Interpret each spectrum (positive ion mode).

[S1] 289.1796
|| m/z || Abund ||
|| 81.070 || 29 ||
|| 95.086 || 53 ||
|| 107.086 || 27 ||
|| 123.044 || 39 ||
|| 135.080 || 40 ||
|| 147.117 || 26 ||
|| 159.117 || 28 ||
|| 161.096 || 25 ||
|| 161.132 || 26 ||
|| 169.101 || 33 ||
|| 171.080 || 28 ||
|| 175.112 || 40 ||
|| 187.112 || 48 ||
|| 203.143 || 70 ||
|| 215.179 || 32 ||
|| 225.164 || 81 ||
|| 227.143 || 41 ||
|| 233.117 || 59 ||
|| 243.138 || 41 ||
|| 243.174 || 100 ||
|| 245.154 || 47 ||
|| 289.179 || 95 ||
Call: Main product ions: 243.174 C17H23O+, 233.117 C14H17O3+, 225.164 C17H21+, 203.143 C14H19O+. C18H25O3+; most likely C18H24O3 as [M+H]+. No structure assigned. Observed at 5.4 min.

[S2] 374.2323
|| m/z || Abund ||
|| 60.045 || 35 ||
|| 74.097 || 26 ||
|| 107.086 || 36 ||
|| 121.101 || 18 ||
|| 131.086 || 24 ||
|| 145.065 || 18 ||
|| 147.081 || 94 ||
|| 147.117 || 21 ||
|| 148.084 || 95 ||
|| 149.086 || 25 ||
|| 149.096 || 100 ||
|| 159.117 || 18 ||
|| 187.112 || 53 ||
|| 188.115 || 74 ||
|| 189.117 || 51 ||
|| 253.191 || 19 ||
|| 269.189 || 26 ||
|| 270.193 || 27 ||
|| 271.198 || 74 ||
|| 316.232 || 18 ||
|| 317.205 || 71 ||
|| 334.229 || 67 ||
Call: Peaks explained: 187.112 C13H15O+, 147.081 C10H11O+, 145.065 C10H9O+, 107.086 C8H11+, 74.097 C4H12N+, 60.045 C2H6NO+. Ion formula probably C22H32NO4+. Observed at 5.2 min.

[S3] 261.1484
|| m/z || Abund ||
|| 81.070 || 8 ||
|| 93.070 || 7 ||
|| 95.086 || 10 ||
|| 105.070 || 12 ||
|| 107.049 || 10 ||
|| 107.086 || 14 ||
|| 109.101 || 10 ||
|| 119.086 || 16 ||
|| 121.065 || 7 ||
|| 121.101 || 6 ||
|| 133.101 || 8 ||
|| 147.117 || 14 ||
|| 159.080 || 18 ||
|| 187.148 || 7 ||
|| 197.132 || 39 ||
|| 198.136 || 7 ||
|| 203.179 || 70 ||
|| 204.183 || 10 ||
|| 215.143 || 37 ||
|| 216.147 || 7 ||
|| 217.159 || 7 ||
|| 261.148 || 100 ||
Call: Fragment formulas: 215.143 C15H19O+, 197.132 C15H17+, 159.080 C11H11O+. C16H21O3+; most likely C16H20O3 as [M+H]+. No structure assigned. Observed at 5.2 min.

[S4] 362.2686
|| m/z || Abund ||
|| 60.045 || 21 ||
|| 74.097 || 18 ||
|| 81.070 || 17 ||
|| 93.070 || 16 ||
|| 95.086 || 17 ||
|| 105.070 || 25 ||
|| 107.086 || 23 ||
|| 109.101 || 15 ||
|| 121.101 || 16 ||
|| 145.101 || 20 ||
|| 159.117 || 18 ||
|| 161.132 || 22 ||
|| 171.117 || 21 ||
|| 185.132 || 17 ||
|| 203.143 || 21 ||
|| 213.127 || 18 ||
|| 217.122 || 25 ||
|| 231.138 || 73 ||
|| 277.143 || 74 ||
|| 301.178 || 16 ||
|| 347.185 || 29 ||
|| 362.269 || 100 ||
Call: Fragments: 231.138 C15H19O2+, 217.122 C14H17O2+. Ion formula probably C22H36NO3+. Observed at 5.1 min.

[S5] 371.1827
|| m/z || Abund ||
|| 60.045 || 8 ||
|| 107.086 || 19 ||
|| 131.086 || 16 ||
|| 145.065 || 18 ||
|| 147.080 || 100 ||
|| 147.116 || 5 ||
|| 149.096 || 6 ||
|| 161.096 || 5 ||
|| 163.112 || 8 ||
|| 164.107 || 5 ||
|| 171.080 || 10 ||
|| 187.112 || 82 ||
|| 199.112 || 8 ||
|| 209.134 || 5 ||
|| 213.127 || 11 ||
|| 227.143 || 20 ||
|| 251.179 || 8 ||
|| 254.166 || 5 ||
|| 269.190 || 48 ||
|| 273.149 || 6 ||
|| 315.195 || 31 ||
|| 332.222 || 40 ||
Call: Composition C20H28NaO5+; not identified further. A better scan would help confirm this. Observed at 5.2 min.

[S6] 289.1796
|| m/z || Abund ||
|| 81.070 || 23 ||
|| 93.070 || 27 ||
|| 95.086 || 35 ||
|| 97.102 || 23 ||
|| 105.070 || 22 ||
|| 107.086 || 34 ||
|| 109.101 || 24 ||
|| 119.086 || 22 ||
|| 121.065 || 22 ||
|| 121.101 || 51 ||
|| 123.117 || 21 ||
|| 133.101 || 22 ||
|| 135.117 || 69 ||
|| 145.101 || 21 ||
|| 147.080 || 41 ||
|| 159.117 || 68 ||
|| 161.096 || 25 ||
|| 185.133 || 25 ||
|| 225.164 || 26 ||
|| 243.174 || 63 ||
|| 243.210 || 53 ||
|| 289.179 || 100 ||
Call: C18H25O3+; most likely C18H24O3 as [M+H]+. No structure assigned. Observed at 5.3 min.

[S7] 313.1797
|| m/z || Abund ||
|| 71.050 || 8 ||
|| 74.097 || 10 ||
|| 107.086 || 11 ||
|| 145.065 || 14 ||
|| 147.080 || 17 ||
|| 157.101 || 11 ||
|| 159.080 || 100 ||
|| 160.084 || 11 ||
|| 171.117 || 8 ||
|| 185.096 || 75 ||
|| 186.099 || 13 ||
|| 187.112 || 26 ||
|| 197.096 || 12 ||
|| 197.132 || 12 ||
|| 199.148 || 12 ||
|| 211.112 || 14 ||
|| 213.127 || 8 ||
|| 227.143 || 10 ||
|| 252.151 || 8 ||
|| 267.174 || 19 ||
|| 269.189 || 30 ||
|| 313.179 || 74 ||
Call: Fragments: 267.174 C19H23O+, 187.112 C13H15O+, 185.096 C13H13O+, 159.080 C11H11O+. C20H25O3+; most likely C20H24O3 as [M+H]+. No structure assigned. Class: Prenol lipids. Observed at 5.1 min.
Possible structures (probability): C=C(C)c1ccc2c(c1)C(=O)CC1C(C)(C(=O)O)CCCC21C as [M+H]+ (in silico) (9%) | 15-Hydroxy-7-oxodehydroabietic acid, CC(C)(O)c1ccc2c(c1)C(=O)CC1C(C)(C(=O)O)CCCC21C as [M+H-H2O]+ (8%) | none of these (83%)

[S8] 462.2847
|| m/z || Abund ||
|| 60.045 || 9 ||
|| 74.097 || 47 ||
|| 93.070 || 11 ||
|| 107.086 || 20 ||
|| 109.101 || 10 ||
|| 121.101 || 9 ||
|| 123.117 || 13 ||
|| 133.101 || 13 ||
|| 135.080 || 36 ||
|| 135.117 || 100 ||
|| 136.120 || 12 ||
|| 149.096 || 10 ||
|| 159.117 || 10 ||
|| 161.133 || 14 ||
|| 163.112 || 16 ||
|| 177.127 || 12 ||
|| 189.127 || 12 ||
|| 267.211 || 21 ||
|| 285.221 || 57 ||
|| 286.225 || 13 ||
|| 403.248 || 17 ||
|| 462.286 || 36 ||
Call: Assigned ions: 403.248 C24H35O5+, 285.221 C20H29O+, 267.211 C20H27+, 135.080 C9H11O+, 107.086 C8H11+, 74.097 C4H12N+. Ion formula probably C26H40NO6+. Observed at 5.3 min.

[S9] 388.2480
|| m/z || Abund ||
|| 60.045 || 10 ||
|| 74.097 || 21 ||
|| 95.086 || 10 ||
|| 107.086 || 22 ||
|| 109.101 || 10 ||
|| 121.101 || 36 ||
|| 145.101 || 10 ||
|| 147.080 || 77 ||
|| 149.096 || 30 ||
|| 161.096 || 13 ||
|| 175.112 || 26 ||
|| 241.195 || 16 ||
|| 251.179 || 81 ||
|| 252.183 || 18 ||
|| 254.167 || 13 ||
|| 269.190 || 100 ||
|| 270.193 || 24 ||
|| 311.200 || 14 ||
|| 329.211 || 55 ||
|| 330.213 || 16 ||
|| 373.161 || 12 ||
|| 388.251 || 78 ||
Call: Assigned ions: 329.211 C21H29O3+, 269.190 C19H25O+, 251.179 C19H23+, 175.112 C12H15O+, 147.080 C10H11O+, 107.086 C8H11+. Ion formula probably C23H34NO4+. Observed at 5.1 min.

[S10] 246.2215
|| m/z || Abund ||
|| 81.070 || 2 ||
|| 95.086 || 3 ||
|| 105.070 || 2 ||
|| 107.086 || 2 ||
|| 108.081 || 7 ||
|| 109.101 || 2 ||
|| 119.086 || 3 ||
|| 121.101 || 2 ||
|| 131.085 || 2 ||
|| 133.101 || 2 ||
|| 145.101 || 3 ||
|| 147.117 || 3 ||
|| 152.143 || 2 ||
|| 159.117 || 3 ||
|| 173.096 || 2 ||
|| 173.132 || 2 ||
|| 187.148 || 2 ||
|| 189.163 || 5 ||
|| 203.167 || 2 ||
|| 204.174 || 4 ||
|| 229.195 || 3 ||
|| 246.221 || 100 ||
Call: Assigned ions: 229.195 C17H25+, 204.174 C14H22N+, 189.163 C14H21+, 119.086 C9H11+, 108.081 C7H10N+, 95.086 C7H11+. C17H28N+; most likely C17H27N as [M+H]+. No structure assigned. Observed at 5.2 min.

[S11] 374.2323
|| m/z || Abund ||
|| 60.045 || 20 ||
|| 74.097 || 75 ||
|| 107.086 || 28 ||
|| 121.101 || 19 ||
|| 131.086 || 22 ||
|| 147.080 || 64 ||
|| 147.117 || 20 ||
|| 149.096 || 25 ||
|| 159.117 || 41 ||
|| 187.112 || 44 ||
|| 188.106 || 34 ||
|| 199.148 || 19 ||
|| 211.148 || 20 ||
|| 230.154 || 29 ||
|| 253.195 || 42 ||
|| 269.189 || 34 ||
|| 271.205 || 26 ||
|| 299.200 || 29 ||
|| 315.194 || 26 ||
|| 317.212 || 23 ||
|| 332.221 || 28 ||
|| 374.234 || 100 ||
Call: Peaks explained: 187.112 C13H15O+, 147.080 C10H11O+, 74.097 C4H12N+. C22H32NO4+; most likely C22H31NO4 as [M+H]+. No structure assigned. Observed at 5.3 min.

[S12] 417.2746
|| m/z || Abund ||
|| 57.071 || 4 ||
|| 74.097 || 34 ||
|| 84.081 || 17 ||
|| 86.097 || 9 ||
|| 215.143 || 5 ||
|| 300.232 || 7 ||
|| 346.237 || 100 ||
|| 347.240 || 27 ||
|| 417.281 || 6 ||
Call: Ion formula probably C24H37N2O4+. This ion alone may not settle the call. Observed at 5.4 min.

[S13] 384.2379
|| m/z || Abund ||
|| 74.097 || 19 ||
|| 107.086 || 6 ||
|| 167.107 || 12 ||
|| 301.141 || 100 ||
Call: Composition C20H34NO6+; not identified further. A better scan would help confirm this. Some main peaks are unassigned, so the spectrum may be mixed. Observed at 5.3 min.

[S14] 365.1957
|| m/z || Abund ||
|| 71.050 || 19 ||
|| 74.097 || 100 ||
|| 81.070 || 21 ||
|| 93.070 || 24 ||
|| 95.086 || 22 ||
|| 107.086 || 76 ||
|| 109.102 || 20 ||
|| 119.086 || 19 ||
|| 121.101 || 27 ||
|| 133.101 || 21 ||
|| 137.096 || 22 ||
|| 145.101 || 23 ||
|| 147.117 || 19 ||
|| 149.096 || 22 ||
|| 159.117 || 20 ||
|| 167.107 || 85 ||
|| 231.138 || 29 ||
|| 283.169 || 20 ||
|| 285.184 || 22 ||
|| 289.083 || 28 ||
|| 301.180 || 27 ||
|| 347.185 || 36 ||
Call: Assigned ions: 347.185 C20H27O5+, 231.138 C15H19O2+, 167.107 C10H15O2+, 107.086 C8H11+. C20H29O6+; most likely C20H28O6 as [M+H]+. No structure assigned. Observed at 5.2 min.

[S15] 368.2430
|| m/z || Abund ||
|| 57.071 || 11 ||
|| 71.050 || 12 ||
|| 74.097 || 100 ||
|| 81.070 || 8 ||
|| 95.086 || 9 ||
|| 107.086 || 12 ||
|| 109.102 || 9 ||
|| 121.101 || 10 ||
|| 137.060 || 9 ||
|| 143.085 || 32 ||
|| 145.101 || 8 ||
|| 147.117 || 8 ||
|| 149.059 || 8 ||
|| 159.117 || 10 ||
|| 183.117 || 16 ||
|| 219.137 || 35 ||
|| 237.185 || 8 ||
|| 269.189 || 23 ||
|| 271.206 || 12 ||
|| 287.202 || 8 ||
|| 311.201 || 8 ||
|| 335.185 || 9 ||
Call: Fragments: 271.206 C19H27O+, 183.117 C14H15+, 143.085 C11H11+, 71.050 C4H7O+. Ion formula probably C20H34NO5+. Observed at 5.1 min.

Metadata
Source given for the study: environmental samples
Instrument: Q Exactive HF
Preparation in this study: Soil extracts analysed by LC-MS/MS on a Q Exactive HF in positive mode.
Run details: material: forest soil; setting: forest; method: positive mode LC-MS/MS, Q Exactive HF
Title: Tuebingen Forest Soil Meta-Metabolome
Keywords: Soil, Meta-Metabolome
